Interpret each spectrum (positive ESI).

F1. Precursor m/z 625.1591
53.0693 <5>
66.0307 <5>
73.9511 <6>
110.9976 <5>
134.1682 <7>
155.0317 <31> (C5H8NaO4+)
231.0311 <7>
287.0730 <83> (C10H16NaO8+)
305.0885 <9>
419.1161 <100> (C15H24NaO12+)
437.1287 <14>
451.4960 <7>
Interpretation: Ion C22H34NaO19+, likely [M+Na]+ of C22H34O19; structure open. Class: Organooxygen compounds. Retention time: 23 s.
Ranked candidates for C22H34O19 [M+Na]+: Ribocitrin, O=C(O)CCC(CC(=O)O)(OC1OC(CO)C(OC2OC(CO)C(O)C2OC2OC(CO)C(O)C2O)C1O)C(=O)O, p=0.46; O=C(O)CCC(CC(=O)O)(OC1OC(CO)C(OC2OC(CO)C(O)C2O)C1OC1OC(CO)C(O)C1O)C(=O)O, p=0.18; not listed, p=0.36

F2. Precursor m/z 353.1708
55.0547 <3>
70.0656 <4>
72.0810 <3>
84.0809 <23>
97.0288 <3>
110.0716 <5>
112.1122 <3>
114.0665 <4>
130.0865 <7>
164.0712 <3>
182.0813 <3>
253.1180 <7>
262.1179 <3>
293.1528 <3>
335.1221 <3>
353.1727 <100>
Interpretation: By mass alone: 130.0865 C6H12NO2+, 114.0665 C4H8N3O+, 112.1122 C7H14N+, 110.0716 C5H8N3+, 97.0288 C5H5O2+, 84.0809 C5H10N+, 72.0810 C4H10N+, 70.0656 C4H8N+, 55.0547 C4H7+. No formula scored well. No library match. Retention time: 28 s.

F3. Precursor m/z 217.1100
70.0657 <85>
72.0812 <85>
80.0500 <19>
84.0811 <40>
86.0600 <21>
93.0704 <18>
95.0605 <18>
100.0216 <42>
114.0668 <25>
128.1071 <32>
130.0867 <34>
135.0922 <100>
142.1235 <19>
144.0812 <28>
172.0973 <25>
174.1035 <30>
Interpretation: Neutral losses: HNCO to 174.1035. By mass alone: 144.0812 C10H10N+, 135.0922 C8H11N2+, 128.1071 C7H14NO+, 95.0605 C5H7N2+, 93.0704 C7H9+, 86.0600 C4H8NO+, 84.0811 C5H10N+, 80.0500 C5H6N+, 72.0812 C4H10N+, 70.0657 C4H8N+. No formula scored well. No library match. Retention time: 32 s.

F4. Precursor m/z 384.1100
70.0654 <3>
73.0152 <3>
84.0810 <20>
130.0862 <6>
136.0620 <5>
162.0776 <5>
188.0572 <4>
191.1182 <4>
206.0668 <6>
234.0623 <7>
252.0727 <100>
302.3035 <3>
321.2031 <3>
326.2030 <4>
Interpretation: By mass alone: 162.0776 C7H8N5+, 130.0862 C6H12NO2+, 84.0810 C5H10N+. No formula scored well. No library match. Retention time: 35 s.

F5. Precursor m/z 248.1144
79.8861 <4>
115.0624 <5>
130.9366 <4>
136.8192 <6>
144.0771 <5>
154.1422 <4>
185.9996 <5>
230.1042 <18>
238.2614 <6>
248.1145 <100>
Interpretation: Neutral losses: H2O to 230.1042. By mass alone: 144.0771 C5H10N3O2+. No formula scored well. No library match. Retention time: 54 s.

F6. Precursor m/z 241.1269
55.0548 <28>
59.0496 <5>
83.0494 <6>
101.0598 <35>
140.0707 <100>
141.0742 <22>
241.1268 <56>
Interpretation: Tentative composition C12H18NO4+. What was isolated is the M+1 isotope of that ion. Retention time: 64 s.

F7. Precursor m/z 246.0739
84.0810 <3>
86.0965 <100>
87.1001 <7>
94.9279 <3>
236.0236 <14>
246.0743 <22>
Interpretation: By mass alone: 86.0965 C5H12N+. Formula candidates: C6H17NO7P+ (score 0.15, explains 51%). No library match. Retention time: 139 s.

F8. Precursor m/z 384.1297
70.0654 <5> (C4H8N+)
72.0814 <6> (C4H10N+)
76.9093 <5>
84.0810 <7> (C5H10N+)
85.0286 <8> (C4H5O2+)
162.0550 <100> (C9H8NO2+)
179.0222 <6>
190.0498 <42> (C10H8NO3+ (loss of C7H14O6))
196.9654 <6>
222.0756 <41> (C11H12NO4+ (loss of C6H10O5))
226.7931 <7>
245.0656 <6> (C10H13O7+ (loss of C7H9NO2))
259.0066 <6>
288.0106 <6>
310.0210 <6>
Interpretation: Ion C17H22NO9+, likely [M+H]+ of C17H21NO9; structure open. Retention time: 148 s.

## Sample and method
Species: Mus musculus
Instrument: Q Exactive
Sample: method: C18 reverse phase, positive mode, Q Exactive; latitude and longitude as deposited: 40.10 N, 107.25 W; strain: C57BL/6N; treatment: heat-killed Mycobacterium vaccae immunization (vs vehicle); setting: normal light:dark cycle; time: day 62; material: feces; social defeat: SHC
Project: ONR Primary - Stool
